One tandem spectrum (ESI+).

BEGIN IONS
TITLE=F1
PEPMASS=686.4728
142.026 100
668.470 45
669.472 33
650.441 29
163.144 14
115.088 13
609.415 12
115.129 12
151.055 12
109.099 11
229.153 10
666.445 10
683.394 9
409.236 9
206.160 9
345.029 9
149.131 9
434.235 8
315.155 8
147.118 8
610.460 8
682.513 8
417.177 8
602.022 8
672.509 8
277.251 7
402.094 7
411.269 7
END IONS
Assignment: By mass alone: 163.144 C7H19N2O2+, 147.118 C11H15+. Formula: undetermined. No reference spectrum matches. RT 7.1 min.

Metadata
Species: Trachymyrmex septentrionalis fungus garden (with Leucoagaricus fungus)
MS platform: maXis
Run details: health: healthy; extract: dichloromethane-methanol 2:1; latitude and longitude as deposited: 34.92 N, 79.35 W; setting: North Carolina (colony collection site); method: UPLC C18 reversed phase, maXis Q-TOF, ESI positive; material: fungus garden
Dataset: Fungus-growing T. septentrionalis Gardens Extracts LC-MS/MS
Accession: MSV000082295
